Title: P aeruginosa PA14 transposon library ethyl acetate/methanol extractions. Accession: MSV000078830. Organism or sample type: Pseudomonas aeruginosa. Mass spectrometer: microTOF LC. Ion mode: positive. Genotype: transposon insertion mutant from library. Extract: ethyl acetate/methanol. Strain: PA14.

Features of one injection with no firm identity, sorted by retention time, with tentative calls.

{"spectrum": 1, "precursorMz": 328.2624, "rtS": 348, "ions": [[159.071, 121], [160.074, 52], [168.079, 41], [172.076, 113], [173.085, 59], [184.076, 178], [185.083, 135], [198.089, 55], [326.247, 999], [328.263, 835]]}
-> Composition C22H34NO+; not identified further.

{"spectrum": 2, "precursorMz": 533.3653, "rtS": 350, "ions": [[95.084, 59, "C7H11+"], [97.062, 65], [97.102, 49, "C7H13+"], [107.085, 60, "C8H11+"], [109.101, 44, "C8H13+"], [111.119, 85], [125.099, 109], [135.118, 296, "C10H15+"], [139.145, 115], [153.127, 999, "C10H17O+"], [154.127, 69], [163.149, 578, "C12H19+"], [164.151, 119], [171.136, 360, "C10H19O2+"], [181.157, 845, "C12H21O+"], [182.160, 143], [199.170, 399, "C12H23O2+"], [200.174, 43]]}
-> Tentatively CCCCCCCCCC(CC(=O)OC(CCCCCCC)CC(=O)O)OC1OC(C)C(O)C(O)C1O or a related isomer (C28H52O9, [M+H]+).
Structure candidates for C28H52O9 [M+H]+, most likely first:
0.26 CCCCCCCCCC(CC(=O)OC(CCCCCCC)CC(=O)O)OC1OC(C)C(O)C(O)C1O
0.18 CCCCCCCCCC(CC(=O)O)OC(=O)CC(CCCCCCC)OC1OC(C)C(O)C(O)C1O
0.56 not listed

{"spectrum": 3, "precursorMz": 555.3494, "rtS": 352, "ions": [[135.116, 51], [211.131, 292], [239.156, 129], [268.169, 84], [270.188, 65], [280.123, 50], [286.183, 84], [289.221, 48], [301.124, 65], [313.101, 71], [340.129, 47], [357.187, 325], [358.182, 109], [376.977, 56], [385.210, 84], [409.293, 407, "C22H42NaO5+"], [410.299, 120], [412.193, 51], [498.308, 51], [539.384, 50], [553.334, 140], [555.348, 999, "C28H52NaO9+ precursor"]]}
-> Tentatively CCCCCCCCCC(CC(=O)O)OC(=O)CC(CCCCCCC)OC1OC(C)C(O)C(O)C1O or a related isomer (C28H52O9, [M+Na]+). This scan alone may not settle the call.
Structure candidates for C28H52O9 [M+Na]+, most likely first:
0.36 CCCCCCCCCC(CC(=O)O)OC(=O)CC(CCCCCCC)OC1OC(C)C(O)C(O)C1O
0.09 CCCCCCCCCC(CC(=O)OC(CCCCCCC)CC(=O)O)OC1OC(C)C(O)C(O)C1O
0.55 not listed

{"spectrum": 4, "precursorMz": 581.3657, "rtS": 360, "ions": [[135.116, 103], [187.060, 95, "C8H11O5+"], [197.050, 137], [200.086, 95], [239.163, 210], [260.168, 103], [311.217, 141, "C16H32NaO4+"], [314.215, 99], [320.221, 88], [321.248, 137], [357.192, 160], [366.250, 99], [383.196, 130], [385.210, 210], [411.238, 160], [433.238, 133], [434.287, 88], [435.308, 534, "C24H44NaO5+"], [436.300, 133], [489.172, 88], [565.348, 103], [581.368, 999, "C30H54NaO9+ precursor"]]}
-> Likely formula C30H54O9 ([M+Na]+, ion C30H54NaO9+). Class: Fatty Acyls. This scan alone may not settle the call.
Structure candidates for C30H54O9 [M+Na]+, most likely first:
0.11 CCCCCCCC=CC(CC(=O)O)OC(=O)CC(CCCCCCCCC)OC1OC(C)C(O)C(O)C1O (in silico)
0.04 CCCCCCC=CCCCC(CC(=O)OC(CCCCCCC)CC(=O)O)OC1OC(C)C(O)C(O)C1O
0.85 not listed

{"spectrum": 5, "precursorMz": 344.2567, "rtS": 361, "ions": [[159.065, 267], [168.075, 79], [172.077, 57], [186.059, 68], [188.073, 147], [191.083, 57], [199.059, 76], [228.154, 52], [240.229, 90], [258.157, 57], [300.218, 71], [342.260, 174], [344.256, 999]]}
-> Tentative composition C22H34NO2+. This scan alone may not settle the call.

{"spectrum": 6, "precursorMz": 637.3043, "rtS": 375, "ions": [[83.046, 64], [147.117, 145, "C11H15+"], [163.015, 101, "C5H8O4P+"], [188.099, 40], [239.039, 46], [295.104, 43], [337.022, 551], [355.039, 54], [393.084, 500, "C15H23O8P2+"], [394.087, 61], [469.118, 82, "C21H27O8P2+"], [471.114, 44], [525.181, 383, "C25H35O8P2+"], [526.180, 86], [581.243, 999, "C29H43O8P2+ (loss of C4H8)"], [582.243, 442], [637.300, 197, "C33H51O8P2+ precursor"]]}
-> Tentative composition C33H51O8P2+.
Structure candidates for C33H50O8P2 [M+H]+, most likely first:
0.47 CC(C)(C)c1ccc(OP2(=O)OCC3(CO2)COP(=O)(Oc2ccc(C(C)(C)C)cc2C(C)(C)C)OC3)c(C(C)(C)C)c1
0.53 not listed

{"spectrum": 7, "precursorMz": 385.3772, "rtS": 380, "ions": [[85.103, 64], [95.081, 80], [147.114, 61, "C6H15N2O2+"], [149.147, 75], [193.195, 69, "C14H25+"], [217.085, 83], [233.179, 72], [245.165, 97], [286.183, 83], [288.203, 69], [312.320, 58], [321.351, 64], [324.325, 999, "C21H42NO+ (loss of C2H7NO)"], [325.325, 271], [326.326, 72]]}
-> Likely formula C23H48N2O2 ([M+H]+, ion C23H49N2O2+). Class: Fatty Acyls.
Structure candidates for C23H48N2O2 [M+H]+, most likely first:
0.34 N,N-dimethyl-3-(octadecanoylamino)propan-1-amine oxide, CCCCCCCCCCCCCCCCCC(=O)NCCC[N+](C)(C)[O-]
0.05 CC(C)CCCCCCCCCCCCCCC(=O)NCCC[N+](C)(C)[O-]
0.61 not listed

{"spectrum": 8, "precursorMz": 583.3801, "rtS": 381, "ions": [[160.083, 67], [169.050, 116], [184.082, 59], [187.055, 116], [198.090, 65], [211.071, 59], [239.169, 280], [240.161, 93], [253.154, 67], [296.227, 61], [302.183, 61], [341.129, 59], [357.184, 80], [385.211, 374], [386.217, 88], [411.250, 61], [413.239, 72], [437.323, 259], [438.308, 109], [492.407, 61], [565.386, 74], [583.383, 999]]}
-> Composition C30H56NaO9+; not identified further. This scan alone may not settle the call.

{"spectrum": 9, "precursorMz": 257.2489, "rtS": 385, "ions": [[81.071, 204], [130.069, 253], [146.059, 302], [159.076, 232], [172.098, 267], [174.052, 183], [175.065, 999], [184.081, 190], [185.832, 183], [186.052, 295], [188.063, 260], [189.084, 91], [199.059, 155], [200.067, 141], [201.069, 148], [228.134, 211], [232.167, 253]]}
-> Tentative composition C16H33O2+. This scan alone may not settle the call. Some main peaks are unassigned, so the spectrum may be mixed.

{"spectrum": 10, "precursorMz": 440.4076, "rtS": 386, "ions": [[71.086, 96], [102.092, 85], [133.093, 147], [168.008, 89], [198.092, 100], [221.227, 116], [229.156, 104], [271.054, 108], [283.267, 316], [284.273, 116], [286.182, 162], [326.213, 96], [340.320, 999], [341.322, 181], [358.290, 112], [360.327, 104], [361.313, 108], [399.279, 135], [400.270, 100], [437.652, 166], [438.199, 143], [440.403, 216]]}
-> Tentative composition C27H54NO3+. This scan alone may not settle the call.

{"spectrum": 11, "precursorMz": 286.1801, "rtS": 389, "ions": [[146.060, 85, "C9H8NO+"], [147.067, 267], [154.068, 32], [158.057, 37], [166.057, 44], [174.064, 32], [175.063, 661], [176.069, 92, "C10H10NO2+"], [183.072, 33], [186.057, 562, "C11H8NO2+"], [187.062, 102], [188.070, 181, "C11H10NO2+ (loss of C7H14)"], [198.094, 68], [200.076, 105], [201.080, 50], [202.084, 66], [203.081, 33], [214.097, 42], [216.100, 36, "C13H14NO2+ (loss of C5H10)"], [284.209, 33], [284.297, 140], [286.180, 999, "C18H24NO2+ precursor"]]}
-> Likely formula C18H23NO2 ([M+H]+, ion C18H24NO2+).
Structure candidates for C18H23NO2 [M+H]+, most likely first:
0.15 1-hydroxy-2-(non-1-en-1-yl)quinolin-4-one, CCCCCCCC=Cc1cc(=O)c2ccccc2n1O
0.04 1-hydroxy-2-[(E)-non-2-enyl]quinolin-4-one, CCCCCCC=CCc1cc(=O)c2ccccc2n1O
0.81 not listed

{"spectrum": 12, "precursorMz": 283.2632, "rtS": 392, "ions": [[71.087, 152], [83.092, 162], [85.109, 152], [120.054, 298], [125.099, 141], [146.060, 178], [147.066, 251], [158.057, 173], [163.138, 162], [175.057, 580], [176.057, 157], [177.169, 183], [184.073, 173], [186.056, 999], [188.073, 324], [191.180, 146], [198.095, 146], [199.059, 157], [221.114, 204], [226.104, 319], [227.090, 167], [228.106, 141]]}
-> Tentative composition C18H35O2+. This scan alone may not settle the call. Some main peaks are unassigned, so the spectrum may be mixed.

{"spectrum": 13, "precursorMz": 288.1959, "rtS": 400, "ions": [[119.071, 25], [128.046, 27], [132.073, 27], [146.061, 90, "C9H8NO+"], [147.068, 59], [159.068, 109], [162.048, 26], [172.073, 22], [174.061, 27], [175.063, 452], [176.064, 50], [184.087, 22], [186.056, 305], [187.053, 79], [188.071, 217, "C11H10NO2+"], [198.091, 92], [202.084, 69, "C12H12NO2+ (loss of C6H14)"], [212.108, 28], [270.185, 24, "C18H24NO+ (loss of H2O)"], [285.181, 31], [286.179, 460], [288.196, 999, "C18H26NO2+ precursor"]]}
-> Composition C18H26NO2+; not identified further. Class: Quinolines and derivatives.

{"spectrum": 14, "precursorMz": 718.5355, "rtS": 404, "ions": [[95.078, 71], [107.085, 117, "C8H11+"], [121.099, 64, "C9H13+"], [128.111, 64], [137.129, 64], [155.011, 64, "C3H8O5P+"], [260.169, 162], [265.254, 160, "C18H33O+"], [280.269, 66], [308.298, 89, "C20H38NO+"], [309.309, 64], [313.274, 66, "C19H37O3+"], [321.272, 89], [339.297, 80], [356.281, 60, "C20H38NO4+"], [361.315, 102], [575.508, 463, "C37H67O4+"], [576.507, 259, "C33H71NO4P+"], [577.517, 999, "C37H69O4+"], [578.532, 381, "C33H73NO4P+"], [579.520, 159], [675.266, 62]]}
-> Likely formula C39H76NO8P ([M+H]+, ion C39H77NO8P+).

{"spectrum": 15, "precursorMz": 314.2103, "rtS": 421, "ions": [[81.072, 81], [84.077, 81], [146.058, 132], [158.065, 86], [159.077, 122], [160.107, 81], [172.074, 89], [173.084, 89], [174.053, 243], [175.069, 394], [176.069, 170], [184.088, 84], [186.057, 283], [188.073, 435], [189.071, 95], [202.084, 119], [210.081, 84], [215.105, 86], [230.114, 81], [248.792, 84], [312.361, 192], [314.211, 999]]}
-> Tentative composition C20H28NO2+.
